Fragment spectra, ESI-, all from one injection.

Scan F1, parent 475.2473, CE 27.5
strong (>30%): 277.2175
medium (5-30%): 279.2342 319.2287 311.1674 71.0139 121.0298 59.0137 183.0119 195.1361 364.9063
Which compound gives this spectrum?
Fragments with one fitting formula: 71.0139 C3H3O2-, 59.0137 C2H3O2-.

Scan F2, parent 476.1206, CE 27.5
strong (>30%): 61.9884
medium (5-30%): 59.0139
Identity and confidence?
Fragments with one fitting formula: 59.0139 C2H3O2-.

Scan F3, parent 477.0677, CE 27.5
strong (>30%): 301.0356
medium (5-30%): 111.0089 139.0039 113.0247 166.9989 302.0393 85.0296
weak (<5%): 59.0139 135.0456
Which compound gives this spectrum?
Tentatively O=C(O)C1OC(Oc2cc(O)c3c(=O)cc(-c4ccc(O)c(O)c4)oc3c2O)C(O)C(O)C1O or a related isomer (C21H18O13, [M-H]-).
Assigned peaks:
301.0356 = C15H9O7-
135.0456 = C8H7O2-
113.0247 = C5H5O3-
111.0089 = C5H3O3-
85.0296 = C4H5O2-
59.0139 = C2H3O2-

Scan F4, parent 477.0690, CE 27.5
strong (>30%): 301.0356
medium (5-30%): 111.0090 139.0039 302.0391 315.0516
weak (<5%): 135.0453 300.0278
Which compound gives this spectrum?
Tentatively O=C(O)C1OC(Oc2cc(O)c3c(=O)cc(-c4ccc(O)c(O)c4)oc3c2O)C(O)C(O)C1O or a related isomer (C21H18O13, [M-H]-).
Assigned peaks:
315.0516 = C16H11O7-
301.0356 = C15H9O7-
135.0453 = C8H7O2-
111.0090 = C5H3O3-

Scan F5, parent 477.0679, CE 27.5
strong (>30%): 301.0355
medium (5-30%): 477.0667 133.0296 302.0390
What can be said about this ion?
Tentatively O=C(O)C1OC(Oc2cc(O)c3c(=O)cc(-c4ccc(O)c(O)c4)oc3c2O)C(O)C(O)C1O or a related isomer (C21H18O13, [M-H]-). Class: Flavonoids.
Assigned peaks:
477.0667 = C21H17O13- (precursor)
301.0355 = C15H9O7-
133.0296 = C8H5O2-

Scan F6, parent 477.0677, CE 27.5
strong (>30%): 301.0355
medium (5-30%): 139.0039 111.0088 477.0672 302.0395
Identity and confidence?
Tentatively O=C(O)C1OC(Oc2cc(O)c3c(=O)cc(-c4ccc(O)c(O)c4)oc3c2O)C(O)C(O)C1O or a related isomer (C21H18O13, [M-H]-).
Assigned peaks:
477.0672 = C21H17O13- (precursor)
301.0355 = C15H9O7-
111.0088 = C5H3O3-

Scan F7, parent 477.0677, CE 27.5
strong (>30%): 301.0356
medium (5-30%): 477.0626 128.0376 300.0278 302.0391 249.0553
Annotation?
Tentatively O=C(O)C1OC(Oc2cc(O)c3c(=O)cc(-c4ccc(O)c(O)c4)oc3c2O)C(O)C(O)C1O or a related isomer (C21H18O13, [M-H]-).
Assigned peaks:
477.0626 = C21H17O13- (precursor)
301.0356 = C15H9O7-
249.0553 = C16H9O3-

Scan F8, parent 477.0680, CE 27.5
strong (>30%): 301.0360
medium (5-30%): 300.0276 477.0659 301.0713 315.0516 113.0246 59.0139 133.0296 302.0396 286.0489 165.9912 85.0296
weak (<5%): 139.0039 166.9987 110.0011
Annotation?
Tentatively O=C(O)C1OC(Oc2cc(O)c3c(=O)cc(-c4ccc(O)c(O)c4)oc3c2O)C(O)C(O)C1O or a related isomer (C21H18O13, [M-H]-). Class: Flavonoids.
Assigned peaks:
477.0659 = C21H17O13- (precursor)
315.0516 = C16H11O7-
301.0713 = C16H13O6-
301.0360 = C15H9O7-
300.0276 = C15H8O7-•
133.0296 = C8H5O2-
113.0246 = C5H5O3-
85.0296 = C4H5O2-
59.0139 = C2H3O2-

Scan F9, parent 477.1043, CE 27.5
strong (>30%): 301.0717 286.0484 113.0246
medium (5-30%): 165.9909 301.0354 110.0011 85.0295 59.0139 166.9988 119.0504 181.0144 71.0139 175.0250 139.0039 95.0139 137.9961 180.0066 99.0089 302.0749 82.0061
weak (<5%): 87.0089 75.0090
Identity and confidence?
Tentatively COc1c(OC2OC(C(=O)O)C(O)C(O)C2O)cc2c(c1O)C(=O)CC(c1ccc(O)cc1)O2 or a related isomer (C22H22O12, [M-H]-).
Assigned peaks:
301.0717 = C16H13O6-
301.0354 = C15H9O7-
286.0484 = C15H10O6-•
181.0144 = C8H5O5-
175.0250 = C6H7O6-
119.0504 = C8H7O-
113.0246 = C5H5O3-
99.0089 = C4H3O3-
95.0139 = C5H3O2-
87.0089 = C3H3O3-
85.0295 = C4H5O2-
75.0090 = C2H3O3-
71.0139 = C3H3O2-
59.0139 = C2H3O2-
Ranked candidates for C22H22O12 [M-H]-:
COc1c(OC2OC(C(=O)O)C(O)C(O)C2O)cc2c(c1O)C(=O)CC(c1ccc(O)cc1)O2 0.14
COc1c(OC2OC(C(=O)O)C(O)C(O)C2O)cc(O)c2c1OC(c1ccc(O)cc1)CC2=O 0.06
something else 0.80

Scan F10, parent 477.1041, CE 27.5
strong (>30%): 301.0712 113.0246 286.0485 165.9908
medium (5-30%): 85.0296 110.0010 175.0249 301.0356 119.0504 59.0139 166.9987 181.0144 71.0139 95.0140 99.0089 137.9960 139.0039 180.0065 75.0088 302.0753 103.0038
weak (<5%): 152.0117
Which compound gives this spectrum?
Tentatively COc1c(OC2OC(C(=O)O)C(O)C(O)C2O)cc2c(c1O)C(=O)CC(c1ccc(O)cc1)O2 or a related isomer (C22H22O12, [M-H]-).
Assigned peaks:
301.0712 = C16H13O6-
301.0356 = C15H9O7-
286.0485 = C15H10O6-•
181.0144 = C8H5O5-
175.0249 = C6H7O6-
119.0504 = C8H7O-
113.0246 = C5H5O3-
103.0038 = C3H3O4-
99.0089 = C4H3O3-
95.0140 = C5H3O2-
85.0296 = C4H5O2-
75.0088 = C2H3O3-
71.0139 = C3H3O2-
59.0139 = C2H3O2-
Ranked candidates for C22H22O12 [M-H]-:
COc1c(OC2OC(C(=O)O)C(O)C(O)C2O)cc2c(c1O)C(=O)CC(c1ccc(O)cc1)O2 0.14
COc1c(OC2OC(C(=O)O)C(O)C(O)C2O)cc(O)c2c1OC(c1ccc(O)cc1)CC2=O 0.06
something else 0.80

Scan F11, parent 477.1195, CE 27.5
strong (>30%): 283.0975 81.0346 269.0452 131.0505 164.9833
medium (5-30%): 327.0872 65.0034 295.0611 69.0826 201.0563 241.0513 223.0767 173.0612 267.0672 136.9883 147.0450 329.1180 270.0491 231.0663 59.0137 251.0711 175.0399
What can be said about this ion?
Best ion formula, uncertain: C26H21O9-.
Assigned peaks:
329.1180 = C22H17O3-
327.0872 = C18H15O6-
295.0611 = C17H11O5-
283.0975 = C17H15O4-
269.0452 = C15H9O5-
267.0672 = C16H11O4-
251.0711 = C16H11O3-
241.0513 = C14H9O4-
231.0663 = C13H11O4-
223.0767 = C15H11O2-
201.0563 = C12H9O3-
175.0399 = C10H7O3-
173.0612 = C11H9O2-
147.0450 = C9H7O2-
131.0505 = C9H7O-
81.0346 = C5H5O-
65.0034 = C4HO-
59.0137 = C2H3O2-

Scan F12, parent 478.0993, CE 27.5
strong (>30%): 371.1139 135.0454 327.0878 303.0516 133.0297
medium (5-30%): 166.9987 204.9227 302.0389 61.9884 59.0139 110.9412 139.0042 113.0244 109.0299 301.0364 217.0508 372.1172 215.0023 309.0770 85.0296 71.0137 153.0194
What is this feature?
Fragments with one fitting formula: 113.0244 C5H5O3-, 109.0299 C6H5O2-, 85.0296 C4H5O2-, 71.0137 C3H3O2-, 59.0139 C2H3O2-.

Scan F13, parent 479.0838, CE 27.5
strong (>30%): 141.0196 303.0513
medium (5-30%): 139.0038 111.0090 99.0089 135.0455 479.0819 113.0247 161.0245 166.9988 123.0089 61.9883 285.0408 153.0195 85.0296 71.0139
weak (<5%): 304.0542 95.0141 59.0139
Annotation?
Tentatively O=C1CC(c2ccc(O)c(O)c2)Oc2cc(OC3OC(C(=O)O)C(O)C(O)C3O)c(O)c(O)c21 or a related isomer (C21H20O13, [M-H]-).
Assigned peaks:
479.0819 = C21H19O13- (precursor)
303.0513 = C15H11O7-
285.0408 = C15H9O6-
161.0245 = C9H5O3-
153.0195 = C7H5O4-
141.0196 = C6H5O4-
135.0455 = C8H7O2-
113.0247 = C5H5O3-
111.0090 = C5H3O3-
99.0089 = C4H3O3-
95.0141 = C5H3O2-
85.0296 = C4H5O2-
71.0139 = C3H3O2-
59.0139 = C2H3O2-

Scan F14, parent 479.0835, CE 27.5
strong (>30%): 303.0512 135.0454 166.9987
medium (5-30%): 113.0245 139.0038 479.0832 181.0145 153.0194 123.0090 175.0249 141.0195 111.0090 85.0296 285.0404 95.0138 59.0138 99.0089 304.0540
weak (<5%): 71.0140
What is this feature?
Tentatively O=C1CC(c2ccc(O)c(O)c2)Oc2cc(OC3OC(C(=O)O)C(O)C(O)C3O)c(O)c(O)c21 or a related isomer (C21H20O13, [M-H]-).
Assigned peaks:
479.0832 = C21H19O13- (precursor)
303.0512 = C15H11O7-
285.0404 = C15H9O6-
181.0145 = C8H5O5-
175.0249 = C6H7O6-
153.0194 = C7H5O4-
141.0195 = C6H5O4-
135.0454 = C8H7O2-
113.0245 = C5H5O3-
111.0090 = C5H3O3-
99.0089 = C4H3O3-
95.0138 = C5H3O2-
85.0296 = C4H5O2-
71.0140 = C3H3O2-
59.0138 = C2H3O2-

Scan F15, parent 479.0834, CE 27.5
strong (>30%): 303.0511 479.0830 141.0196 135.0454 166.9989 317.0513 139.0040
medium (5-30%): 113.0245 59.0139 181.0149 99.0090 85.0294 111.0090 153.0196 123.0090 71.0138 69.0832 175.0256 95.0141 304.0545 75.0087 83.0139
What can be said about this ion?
Tentatively O=C1CC(c2ccc(O)c(O)c2)Oc2cc(OC3OC(C(=O)O)C(O)C(O)C3O)c(O)c(O)c21 or a related isomer (C21H20O13, [M-H]-). Class: Flavonoids.
Assigned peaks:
479.0830 = C21H19O13- (precursor)
317.0513 = C12H13O10-
303.0511 = C15H11O7-
181.0149 = C8H5O5-
175.0256 = C6H7O6-
153.0196 = C7H5O4-
141.0196 = C6H5O4-
135.0454 = C8H7O2-
113.0245 = C5H5O3-
111.0090 = C5H3O3-
99.0090 = C4H3O3-
95.0141 = C5H3O2-
85.0294 = C4H5O2-
83.0139 = C4H3O2-
75.0087 = C2H3O3-
71.0138 = C3H3O2-
59.0139 = C2H3O2-

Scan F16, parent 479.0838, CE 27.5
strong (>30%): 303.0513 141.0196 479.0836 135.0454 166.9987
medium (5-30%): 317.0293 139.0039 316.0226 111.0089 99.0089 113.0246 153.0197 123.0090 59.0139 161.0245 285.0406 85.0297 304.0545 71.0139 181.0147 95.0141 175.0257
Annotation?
Tentatively O=C1CC(c2ccc(O)c(O)c2)Oc2cc(OC3OC(C(=O)O)C(O)C(O)C3O)c(O)c(O)c21 or a related isomer (C21H20O13, [M-H]-). Class: Flavonoids.
Assigned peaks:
479.0836 = C21H19O13- (precursor)
316.0226 = C15H8O8-•
303.0513 = C15H11O7-
285.0406 = C15H9O6-
181.0147 = C8H5O5-
175.0257 = C6H7O6-
161.0245 = C9H5O3-
153.0197 = C7H5O4-
141.0196 = C6H5O4-
135.0454 = C8H7O2-
113.0246 = C5H5O3-
111.0089 = C5H3O3-
99.0089 = C4H3O3-
95.0141 = C5H3O2-
85.0297 = C4H5O2-
71.0139 = C3H3O2-
59.0139 = C2H3O2-

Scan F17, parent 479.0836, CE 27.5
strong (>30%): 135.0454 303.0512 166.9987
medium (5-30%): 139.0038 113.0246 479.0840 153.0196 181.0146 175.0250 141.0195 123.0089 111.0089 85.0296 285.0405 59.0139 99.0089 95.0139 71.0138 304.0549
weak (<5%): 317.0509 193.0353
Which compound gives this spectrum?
Tentatively O=C1CC(c2ccc(O)c(O)c2)Oc2cc(OC3OC(C(=O)O)C(O)C(O)C3O)c(O)c(O)c21 or a related isomer (C21H20O13, [M-H]-).
Assigned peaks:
479.0840 = C21H19O13- (precursor)
317.0509 = C12H13O10-
303.0512 = C15H11O7-
285.0405 = C15H9O6-
193.0353 = C6H9O7-
181.0146 = C8H5O5-
175.0250 = C6H7O6-
153.0196 = C7H5O4-
141.0195 = C6H5O4-
135.0454 = C8H7O2-
113.0246 = C5H5O3-
111.0089 = C5H3O3-
99.0089 = C4H3O3-
95.0139 = C5H3O2-
85.0296 = C4H5O2-
71.0138 = C3H3O2-
59.0139 = C2H3O2-

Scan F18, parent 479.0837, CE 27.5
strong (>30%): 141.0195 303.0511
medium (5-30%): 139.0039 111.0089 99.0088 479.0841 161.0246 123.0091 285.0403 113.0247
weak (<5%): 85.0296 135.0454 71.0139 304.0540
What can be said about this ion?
Tentatively O=C1CC(c2ccc(O)c(O)c2)Oc2cc(OC3OC(C(=O)O)C(O)C(O)C3O)c(O)c(O)c21 or a related isomer (C21H20O13, [M-H]-).
Assigned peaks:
479.0841 = C21H19O13- (precursor)
303.0511 = C15H11O7-
285.0403 = C15H9O6-
161.0246 = C9H5O3-
141.0195 = C6H5O4-
135.0454 = C8H7O2-
113.0247 = C5H5O3-
111.0089 = C5H3O3-
99.0088 = C4H3O3-
85.0296 = C4H5O2-
71.0139 = C3H3O2-

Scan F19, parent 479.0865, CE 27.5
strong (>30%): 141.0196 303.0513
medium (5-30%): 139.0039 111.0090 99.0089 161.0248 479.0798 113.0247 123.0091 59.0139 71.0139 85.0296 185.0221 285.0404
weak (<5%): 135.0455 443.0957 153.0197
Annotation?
Fragments with one fitting formula: 141.0196 C6H5O4-, 113.0247 C5H5O3-, 111.0090 C5H3O3-, 99.0089 C4H3O3-, 85.0296 C4H5O2-, 71.0139 C3H3O2-, 59.0139 C2H3O2-. Candidate ion formulas, none certain: C21H20ClN2O9- 0.21.

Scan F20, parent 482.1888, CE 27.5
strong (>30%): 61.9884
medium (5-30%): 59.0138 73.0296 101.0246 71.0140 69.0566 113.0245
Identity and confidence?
Candidate ion formulas, none certain: C19H32NO13- 0.84. Under C19H32NO13-: main product ions: 113.0245 C5H5O3-, 101.0246 C4H5O3-, 73.0296 C3H5O2-, 71.0140 C3H3O2-, 59.0138 C2H3O2-.

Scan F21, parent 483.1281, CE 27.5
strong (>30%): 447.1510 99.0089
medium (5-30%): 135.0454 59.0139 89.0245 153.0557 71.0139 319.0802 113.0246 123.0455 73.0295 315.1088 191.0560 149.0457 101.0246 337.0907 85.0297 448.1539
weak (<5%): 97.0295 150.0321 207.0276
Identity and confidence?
Tentatively OCC1OC(OCCc2ccc(O)c(O)c2)C(OC2OCC(O)(CO)C2O)C(O)C1O or a related isomer (C19H28O12, [M+Cl]-).
Assigned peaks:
447.1510 = C19H27O12- (loss of HCl)
337.0907 = C10H22ClO10-
319.0802 = C10H20ClO9-
315.1088 = C14H19O8-
191.0560 = C7H11O6-
153.0557 = C8H9O3-
149.0457 = C5H9O5-
135.0454 = C8H7O2-
123.0455 = C7H7O2-
113.0246 = C5H5O3-
101.0246 = C4H5O3-
99.0089 = C4H3O3-
97.0295 = C5H5O2-
89.0245 = C3H5O3-
85.0297 = C4H5O2-
73.0295 = C3H5O2-
71.0139 = C3H3O2-
59.0139 = C2H3O2-
Ranked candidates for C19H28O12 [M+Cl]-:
OCC1OC(OCCc2ccc(O)c(O)c2)C(OC2OCC(O)(CO)C2O)C(O)C1O 0.31
COC1OC(OCCc2ccc(O)c(O)c2)C(OC2OCC(O)(CO)C2O)C(O)C1O 0.09
Cuneataside C, OCC1(O)COC(OCC2OC(OCCc3ccc(O)c(O)c3)C(O)C(O)C2O)C1O 0.09
something else 0.51

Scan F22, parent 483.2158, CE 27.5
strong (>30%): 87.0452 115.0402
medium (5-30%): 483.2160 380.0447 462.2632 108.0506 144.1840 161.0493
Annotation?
Fragments with one fitting formula: 115.0402 C5H7O3-, 87.0452 C4H7O2-.

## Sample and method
Study organism: Scutellaria barbata
Mass spectrometer: Q Exactive
Study: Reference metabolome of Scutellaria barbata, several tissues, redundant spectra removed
